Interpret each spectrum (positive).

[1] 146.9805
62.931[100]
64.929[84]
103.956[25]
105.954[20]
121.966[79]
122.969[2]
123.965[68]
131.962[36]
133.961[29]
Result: Likely inorganic or metal-containing ion. Elutes at 723 s.

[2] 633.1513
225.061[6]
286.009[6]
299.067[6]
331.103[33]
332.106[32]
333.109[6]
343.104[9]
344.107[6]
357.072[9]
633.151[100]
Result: Likely siloxane background ion. This scan alone may not settle the call. Elutes at 574 s.

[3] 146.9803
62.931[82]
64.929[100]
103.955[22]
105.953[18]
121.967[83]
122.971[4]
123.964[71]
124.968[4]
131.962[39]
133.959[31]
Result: Likely inorganic or metal-containing ion. Elutes at 631 s.

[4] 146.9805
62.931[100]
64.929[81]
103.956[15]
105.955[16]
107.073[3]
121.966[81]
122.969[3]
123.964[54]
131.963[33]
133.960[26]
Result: Likely inorganic or metal-containing ion. Elutes at 600 s.

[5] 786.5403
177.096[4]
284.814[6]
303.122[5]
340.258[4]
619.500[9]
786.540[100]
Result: Tentative composition C46H77NO7P+. This scan alone may not settle the call. Elutes at 610 s.

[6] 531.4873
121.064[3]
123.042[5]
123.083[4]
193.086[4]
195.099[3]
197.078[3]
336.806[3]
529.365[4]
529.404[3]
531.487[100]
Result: Composition C32H64N2NaO2+; not identified further. This ion alone may not settle the call. Elutes at 668 s.

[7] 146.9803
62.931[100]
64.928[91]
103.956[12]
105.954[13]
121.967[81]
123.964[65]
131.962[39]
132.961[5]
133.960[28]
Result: Likely inorganic or metal-containing ion. Elutes at 662 s.

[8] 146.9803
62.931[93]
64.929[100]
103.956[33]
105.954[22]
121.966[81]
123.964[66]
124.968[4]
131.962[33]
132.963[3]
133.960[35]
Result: Likely inorganic or metal-containing ion. Elutes at 689 s.

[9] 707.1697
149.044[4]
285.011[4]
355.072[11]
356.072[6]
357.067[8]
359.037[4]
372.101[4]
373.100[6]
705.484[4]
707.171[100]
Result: Likely siloxane background ion. This scan alone may not settle the call. Elutes at 605 s.

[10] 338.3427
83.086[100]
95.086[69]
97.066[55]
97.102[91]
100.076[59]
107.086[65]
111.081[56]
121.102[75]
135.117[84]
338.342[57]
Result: Ion C22H44NO+, likely [M+H]+ of C22H43NO; structure open. Likely class: Fatty Acyls. Elutes at 584 s.
Annotated peaks: m/z 83.086 C6H11+; m/z 95.086 C7H11+; m/z 97.066 C6H9O+; m/z 97.102 C7H13+; m/z 100.076 C5H10NO+; m/z 107.086 C8H11+; m/z 111.081 C7H11O+; m/z 121.102 C9H13+; m/z 135.117 C10H15+; m/z 338.342 C22H44NO+ precursor

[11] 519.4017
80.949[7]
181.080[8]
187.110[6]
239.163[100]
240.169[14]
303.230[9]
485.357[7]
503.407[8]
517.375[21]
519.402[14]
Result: Tentative composition C32H55O5+. This scan alone may not settle the call. Elutes at 578 s.

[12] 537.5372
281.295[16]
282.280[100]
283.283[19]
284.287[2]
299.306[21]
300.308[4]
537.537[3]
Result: Tentatively N-[2-(hexadecanoylamino)ethyl]hexadecanamide, CCCCCCCCCCCCCCCC(=O)NCCNC(=O)CCCCCCCCCCCCCCC or a related isomer (C34H68N2O2, [M+H]+). Likely class: Fatty Acyls. Elutes at 714 s.
Structure candidates for C34H68N2O2 [M+H]+, most likely first: 0.68 N-[2-(hexadecanoylamino)ethyl]hexadecanamide, CCCCCCCCCCCCCCCC(=O)NCCNC(=O)CCCCCCCCCCCCCCC; 0.32 not listed
Annotated peaks: m/z 281.295 C18H37N2+; m/z 282.280 C18H36NO+; m/z 299.306 C18H39N2O+; m/z 537.537 C34H69N2O2+ precursor

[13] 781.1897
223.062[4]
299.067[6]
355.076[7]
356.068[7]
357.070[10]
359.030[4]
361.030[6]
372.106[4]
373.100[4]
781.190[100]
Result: Likely siloxane background ion. Elutes at 633 s.

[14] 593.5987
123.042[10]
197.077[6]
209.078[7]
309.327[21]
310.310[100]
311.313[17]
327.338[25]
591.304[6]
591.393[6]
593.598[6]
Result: Tentatively CCCCCCCCCCCCCCCCCC(=O)NCCNC(=O)CCCCCCCCCCCCCCCCC or a related isomer (C38H76N2O2, [M+H]+). This scan alone may not settle the call. Elutes at 704 s.
Structure candidates for C38H76N2O2 [M+H]+, most likely first: 0.63 CCCCCCCCCCCCCCCCCC(=O)NCCNC(=O)CCCCCCCCCCCCCCCCC; 0.03 N-(2-aminoethyl)-N-octadecanoyloctadecanamide, CCCCCCCCCCCCCCCCCC(=O)N(CCN)C(=O)CCCCCCCCCCCCCCCCC; 0.03 CC(C)CCCCCCCCCCCCCCC(=O)NCCNC(=O)CCCCCCCCCCCCCCC(C)C; 0.31 not listed
Annotated peaks: m/z 309.327 C20H41N2+; m/z 310.310 C20H40NO+; m/z 327.338 C20H43N2O+; m/z 593.598 C38H77N2O2+ precursor

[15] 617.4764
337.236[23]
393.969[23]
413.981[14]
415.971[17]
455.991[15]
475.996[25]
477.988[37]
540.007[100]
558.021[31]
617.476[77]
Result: Tentative composition C36H66NaO6+. This scan alone may not settle the call. Much of the strong signal is not assigned to this ion. Elutes at 577 s.

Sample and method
Organism: Homo sapiens
Mass spectrometer: maXis
Preparation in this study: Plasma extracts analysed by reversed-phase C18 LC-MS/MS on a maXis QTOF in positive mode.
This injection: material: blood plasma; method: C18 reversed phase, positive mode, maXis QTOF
Title: ONR - Human-Plasma - QTOF
